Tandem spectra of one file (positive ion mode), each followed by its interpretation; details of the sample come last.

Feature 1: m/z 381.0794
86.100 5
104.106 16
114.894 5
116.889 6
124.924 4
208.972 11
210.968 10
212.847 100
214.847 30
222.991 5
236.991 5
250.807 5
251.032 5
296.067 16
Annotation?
Reads as inorganic or metal-containing ion. Elutes at 0.3 min.

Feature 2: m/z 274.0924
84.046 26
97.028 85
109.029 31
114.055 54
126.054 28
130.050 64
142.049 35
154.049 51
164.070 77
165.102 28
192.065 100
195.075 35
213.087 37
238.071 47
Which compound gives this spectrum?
Precursor loses 2 H2O to 238.071, C5H8O4 to 142.049. Assigned ions: 192.065 C10H10NO3+, 164.070 C9H10NO2+, 154.049 C7H8NO3+, 130.050 C5H8NO3+, 114.055 C5H8NO2+, 97.028 C5H5O2+. C11H16NO7+; most likely C11H15NO7 as [M+H]+. No structure assigned. Elutes at 0.4 min.
Possible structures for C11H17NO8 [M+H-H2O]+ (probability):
  8% O=C(O)C1CCC(=O)N1CC1(O)OCC(O)C(O)C1O
  7% N-Fructosyl pyroglutamate, O=C(O)C1CCC(=O)N1CC1(O)OC(CO)C(O)C1O
  85% other

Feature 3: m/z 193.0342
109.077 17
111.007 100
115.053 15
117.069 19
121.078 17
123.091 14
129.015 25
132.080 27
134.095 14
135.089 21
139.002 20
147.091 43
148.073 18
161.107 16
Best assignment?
Precursor loses 3 H2O to 139.002. [M+H]+ of C6H8O7; best candidate, uncertain: Citric acid, O=C(O)CC(O)(CC(=O)O)C(=O)O. Much of the strong signal is not assigned to this ion. Elutes at 0.5 min.

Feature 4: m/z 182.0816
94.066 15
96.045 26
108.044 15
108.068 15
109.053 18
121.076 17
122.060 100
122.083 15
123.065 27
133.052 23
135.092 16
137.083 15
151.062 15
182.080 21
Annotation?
Precursor loses C2H4O2 to 122.060. Main product ions: 122.060 C7H8NO+, 108.044 C6H6NO+, 96.045 C5H6NO+, 94.066 C6H8N+. C9H12NO3+; most likely C9H11NO3 as [M+H]+. No structure assigned. Elutes at 0.5 min.

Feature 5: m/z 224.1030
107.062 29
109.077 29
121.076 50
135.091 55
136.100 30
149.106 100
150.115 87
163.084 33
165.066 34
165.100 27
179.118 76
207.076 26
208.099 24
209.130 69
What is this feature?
Precursor loses NH3 to 207.076. Main product ions: 165.066 C8H9N2O2+, 149.106 C9H13N2+, 121.076 C7H9N2+, 109.077 C6H9N2+. C10H14N3O3+; most likely C10H13N3O3 as [M+H]+. No structure assigned. Elutes at 0.5 min.

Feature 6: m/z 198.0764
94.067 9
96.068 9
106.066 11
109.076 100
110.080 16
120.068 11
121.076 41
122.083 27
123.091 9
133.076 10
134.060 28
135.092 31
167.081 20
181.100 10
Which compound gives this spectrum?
Precursor loses CH2O2 + H2O to 134.060. Best ion formula, uncertain: C9H12NO4+. This scan alone may not settle the call. Much of the strong signal is not assigned to this ion. Elutes at 0.6 min.

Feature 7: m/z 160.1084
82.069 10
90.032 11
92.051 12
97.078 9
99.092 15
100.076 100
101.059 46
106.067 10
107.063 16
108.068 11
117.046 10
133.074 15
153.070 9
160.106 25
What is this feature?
Best ion formula, uncertain: C6H14N3O2+. This scan alone may not settle the call. Elutes at 0.6 min.
Possible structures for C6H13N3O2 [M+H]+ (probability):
  15% delta-guanidinovaleric acid, N=C(N)NCCCCC(=O)O
  85% other

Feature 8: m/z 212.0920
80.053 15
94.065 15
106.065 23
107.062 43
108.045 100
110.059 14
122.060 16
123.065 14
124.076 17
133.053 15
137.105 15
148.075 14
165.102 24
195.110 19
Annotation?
Precursor loses CH2O2 + H2O to 148.075. Fragments: 124.076 C7H10NO+, 108.045 C6H6NO+, 106.065 C7H8N+. Best ion formula, uncertain: C10H14NO4+. Elutes at 0.6 min.

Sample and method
Organism: Solanum tuberosum
Mass spectrometer: maXis Impact
Method: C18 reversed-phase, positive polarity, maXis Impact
Strain: Russet Burbank
Material: potato tuber
Treatment: Chips
Flesh color: White
Data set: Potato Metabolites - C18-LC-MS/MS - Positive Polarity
